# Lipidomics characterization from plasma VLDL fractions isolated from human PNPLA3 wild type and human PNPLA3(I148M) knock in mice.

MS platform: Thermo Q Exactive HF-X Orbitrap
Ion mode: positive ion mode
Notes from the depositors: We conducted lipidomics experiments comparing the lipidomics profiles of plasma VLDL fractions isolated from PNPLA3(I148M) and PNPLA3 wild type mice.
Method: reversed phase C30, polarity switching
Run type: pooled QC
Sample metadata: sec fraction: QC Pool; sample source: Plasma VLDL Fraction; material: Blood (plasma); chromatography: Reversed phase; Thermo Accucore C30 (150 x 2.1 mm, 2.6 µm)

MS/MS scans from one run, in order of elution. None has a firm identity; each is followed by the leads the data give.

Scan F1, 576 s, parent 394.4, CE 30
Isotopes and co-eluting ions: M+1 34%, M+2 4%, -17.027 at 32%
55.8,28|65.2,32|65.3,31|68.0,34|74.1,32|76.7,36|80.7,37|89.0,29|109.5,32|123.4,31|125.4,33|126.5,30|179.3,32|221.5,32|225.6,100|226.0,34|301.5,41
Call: Ion formula C21H48NO5+; adduct and structure open. This scan alone may not settle the call.

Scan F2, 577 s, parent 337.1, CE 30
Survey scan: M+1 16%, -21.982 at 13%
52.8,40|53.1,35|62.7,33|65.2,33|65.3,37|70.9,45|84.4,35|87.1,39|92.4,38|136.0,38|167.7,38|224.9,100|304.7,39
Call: Ion formula C18H18NaO5+; adduct and structure open. Another ion of the same compound would help confirm this.

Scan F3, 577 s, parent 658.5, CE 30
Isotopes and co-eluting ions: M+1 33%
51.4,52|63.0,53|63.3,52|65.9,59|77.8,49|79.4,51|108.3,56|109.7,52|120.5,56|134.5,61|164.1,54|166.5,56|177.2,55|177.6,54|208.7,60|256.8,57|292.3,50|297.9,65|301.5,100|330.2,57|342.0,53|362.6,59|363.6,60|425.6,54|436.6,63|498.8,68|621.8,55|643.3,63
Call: Ion formula probably C33H72NO11+. This scan alone may not settle the call.

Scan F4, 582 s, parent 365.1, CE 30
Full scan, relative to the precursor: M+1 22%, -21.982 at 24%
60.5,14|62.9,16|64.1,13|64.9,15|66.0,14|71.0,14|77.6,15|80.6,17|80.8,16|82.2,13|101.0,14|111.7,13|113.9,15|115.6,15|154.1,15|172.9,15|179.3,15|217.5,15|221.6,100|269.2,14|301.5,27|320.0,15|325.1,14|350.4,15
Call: Ion formula probably C20H22NaO5+. Another ion of the same compound would help confirm this.

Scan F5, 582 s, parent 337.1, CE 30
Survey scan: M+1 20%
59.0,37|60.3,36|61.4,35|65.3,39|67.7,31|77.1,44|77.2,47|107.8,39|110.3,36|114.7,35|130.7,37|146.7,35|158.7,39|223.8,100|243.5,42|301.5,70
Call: Ion formula C18H18NaO5+; adduct and structure open. Another ion of the same compound would help confirm this.

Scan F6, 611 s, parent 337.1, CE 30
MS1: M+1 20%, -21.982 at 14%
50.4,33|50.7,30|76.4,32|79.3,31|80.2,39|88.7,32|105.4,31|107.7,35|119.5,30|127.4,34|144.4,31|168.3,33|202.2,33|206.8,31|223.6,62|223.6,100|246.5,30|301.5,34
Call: Ion formula probably C18H18NaO5+. Another ion of the same compound would help confirm this.

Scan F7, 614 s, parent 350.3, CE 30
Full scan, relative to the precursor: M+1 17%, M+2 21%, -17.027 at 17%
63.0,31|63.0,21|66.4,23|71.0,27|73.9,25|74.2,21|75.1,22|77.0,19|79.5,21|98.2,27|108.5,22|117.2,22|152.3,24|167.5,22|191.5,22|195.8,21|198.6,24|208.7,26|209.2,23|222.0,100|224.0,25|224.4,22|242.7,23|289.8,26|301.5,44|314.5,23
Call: Ion formula probably C19H44NO4+. This scan alone may not settle the call.

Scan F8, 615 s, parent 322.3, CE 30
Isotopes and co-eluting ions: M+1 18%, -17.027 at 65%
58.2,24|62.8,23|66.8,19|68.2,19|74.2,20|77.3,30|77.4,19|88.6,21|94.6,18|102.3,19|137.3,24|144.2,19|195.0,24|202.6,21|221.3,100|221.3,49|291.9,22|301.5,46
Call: Ion formula C17H40NO4+; adduct and structure open. This scan alone may not settle the call.

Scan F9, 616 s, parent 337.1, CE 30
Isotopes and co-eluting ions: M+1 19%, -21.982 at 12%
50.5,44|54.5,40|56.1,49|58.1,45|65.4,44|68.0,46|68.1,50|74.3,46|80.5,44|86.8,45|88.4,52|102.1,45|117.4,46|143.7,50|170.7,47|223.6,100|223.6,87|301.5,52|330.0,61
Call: Ion formula probably C18H18NaO5+. Another ion of the same compound would help confirm this.

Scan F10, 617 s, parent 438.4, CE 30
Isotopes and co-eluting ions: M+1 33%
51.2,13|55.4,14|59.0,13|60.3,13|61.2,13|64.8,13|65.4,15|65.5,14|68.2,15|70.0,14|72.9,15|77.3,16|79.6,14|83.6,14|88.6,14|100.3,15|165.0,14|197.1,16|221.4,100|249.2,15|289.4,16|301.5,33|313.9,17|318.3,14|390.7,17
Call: Ion formula C23H52NO6+; adduct and structure open. This scan alone may not settle the call.

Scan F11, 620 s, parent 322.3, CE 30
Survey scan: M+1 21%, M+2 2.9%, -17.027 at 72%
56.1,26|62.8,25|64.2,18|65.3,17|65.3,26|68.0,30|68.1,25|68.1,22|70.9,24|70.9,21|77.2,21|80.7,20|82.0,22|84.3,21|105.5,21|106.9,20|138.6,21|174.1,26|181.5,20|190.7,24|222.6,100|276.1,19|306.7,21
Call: Ion formula C17H40NO4+; adduct and structure open. This scan alone may not settle the call.

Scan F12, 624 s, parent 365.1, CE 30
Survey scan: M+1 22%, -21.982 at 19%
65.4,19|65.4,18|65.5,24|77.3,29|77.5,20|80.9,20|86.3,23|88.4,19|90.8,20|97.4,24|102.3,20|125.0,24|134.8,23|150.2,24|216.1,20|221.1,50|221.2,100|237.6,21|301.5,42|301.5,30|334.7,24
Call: Ion formula probably C20H22NaO5+. Another ion of the same compound would help confirm this.

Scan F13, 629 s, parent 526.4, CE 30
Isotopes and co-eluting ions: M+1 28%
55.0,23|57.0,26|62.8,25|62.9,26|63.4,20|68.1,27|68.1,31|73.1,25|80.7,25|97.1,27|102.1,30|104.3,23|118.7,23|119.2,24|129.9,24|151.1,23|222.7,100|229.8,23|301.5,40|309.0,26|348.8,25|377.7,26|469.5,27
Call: Ion formula C27H60NO8+; adduct and structure open. This scan alone may not settle the call.

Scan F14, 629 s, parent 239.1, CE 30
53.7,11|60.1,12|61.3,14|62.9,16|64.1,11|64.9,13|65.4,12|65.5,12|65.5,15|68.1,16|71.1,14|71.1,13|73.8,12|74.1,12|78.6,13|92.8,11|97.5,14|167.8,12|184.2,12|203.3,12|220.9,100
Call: Ion formula C10H23O6+; adduct and structure open. This scan alone may not settle the call. The spectrum may be mixed.

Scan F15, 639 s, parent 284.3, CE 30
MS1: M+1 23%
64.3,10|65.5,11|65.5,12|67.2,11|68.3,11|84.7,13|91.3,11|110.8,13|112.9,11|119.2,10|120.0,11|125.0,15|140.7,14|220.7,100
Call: Ion formula probably C18H38NO+. Another ion of the same compound would help confirm this.
